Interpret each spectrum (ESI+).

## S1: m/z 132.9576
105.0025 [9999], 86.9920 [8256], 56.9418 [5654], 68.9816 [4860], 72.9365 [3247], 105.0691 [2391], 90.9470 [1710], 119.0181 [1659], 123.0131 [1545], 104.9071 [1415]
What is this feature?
Precursor loses C2H2O to 90.9470, C2H4O2 to 72.9365. Retention 1087 s.

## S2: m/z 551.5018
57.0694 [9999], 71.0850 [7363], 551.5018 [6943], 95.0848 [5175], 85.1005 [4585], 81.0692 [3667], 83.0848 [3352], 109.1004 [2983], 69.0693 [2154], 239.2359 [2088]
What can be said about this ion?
Ion formula probably C35H67O4+. Retention 1087 s.
Assigned peaks: m/z 551.5018 C35H67O4+ (precursor); m/z 239.2359 C16H31O+; m/z 109.1004 C8H13+; m/z 95.0848 C7H11+; m/z 85.1005 C6H13+; m/z 83.0848 C6H11+; m/z 81.0692 C6H9+; m/z 71.0850 C5H11+; m/z 69.0693 C5H9+; m/z 57.0694 C4H9+

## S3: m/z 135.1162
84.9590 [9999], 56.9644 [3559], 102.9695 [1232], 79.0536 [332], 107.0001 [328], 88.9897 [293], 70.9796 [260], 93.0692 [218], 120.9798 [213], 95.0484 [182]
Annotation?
Ion formula probably C10H15+. Another ion of the same compound would help confirm this. Some main peaks are unassigned, so the spectrum may be mixed. Retention 1087 s.

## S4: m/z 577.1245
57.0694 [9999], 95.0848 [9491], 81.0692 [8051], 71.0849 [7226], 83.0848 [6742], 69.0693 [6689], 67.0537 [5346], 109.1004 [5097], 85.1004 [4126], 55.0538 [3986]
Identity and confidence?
By mass alone: 109.1004 C8H13+, 95.0848 C7H11+, 85.1004 C6H13+, 83.0848 C6H11+, 81.0692 C6H9+, 71.0849 C5H11+, 69.0693 C5H9+, 67.0537 C5H7+, 57.0694 C4H9+, 55.0538 C4H7+. Retention 1087 s.

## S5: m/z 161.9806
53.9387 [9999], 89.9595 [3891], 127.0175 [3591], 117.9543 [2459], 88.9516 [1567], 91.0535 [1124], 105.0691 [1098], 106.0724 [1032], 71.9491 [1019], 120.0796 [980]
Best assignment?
Likely inorganic or metal-containing ion. This scan alone may not settle the call. Confidence 0.78. Retention 1087 s.

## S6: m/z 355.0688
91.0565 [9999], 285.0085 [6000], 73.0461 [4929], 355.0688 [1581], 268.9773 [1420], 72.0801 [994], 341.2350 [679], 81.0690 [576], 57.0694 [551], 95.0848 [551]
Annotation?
Likely siloxane background ion. Confidence 0.95. Retention 1088 s.

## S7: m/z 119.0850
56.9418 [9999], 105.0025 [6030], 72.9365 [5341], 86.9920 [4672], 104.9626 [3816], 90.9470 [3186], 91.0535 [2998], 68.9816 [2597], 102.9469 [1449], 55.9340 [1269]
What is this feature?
The ion is C9H11+. Possibly formed in the source. Some main peaks are unassigned, so the spectrum may be mixed. Retention 1088 s.

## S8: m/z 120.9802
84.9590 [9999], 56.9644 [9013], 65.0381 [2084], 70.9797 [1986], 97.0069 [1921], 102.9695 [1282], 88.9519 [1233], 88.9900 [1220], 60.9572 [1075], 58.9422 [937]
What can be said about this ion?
Probably not a sample metabolite as such: calcium adduct ion, CaCH5O4+. Confidence 0.56. Retention 1088 s.

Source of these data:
Source: Homo sapiens
Acquired on: Orbitrap Fusion Lumos
Preparation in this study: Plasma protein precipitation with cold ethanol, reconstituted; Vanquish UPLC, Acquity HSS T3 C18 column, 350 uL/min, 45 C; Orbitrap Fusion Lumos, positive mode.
Run details: group: suite 2 material C; material: plasma (NIST RM 8231 suite); extract: cold ethanol protein precipitation; method: C18 HSS T3, positive mode
Project: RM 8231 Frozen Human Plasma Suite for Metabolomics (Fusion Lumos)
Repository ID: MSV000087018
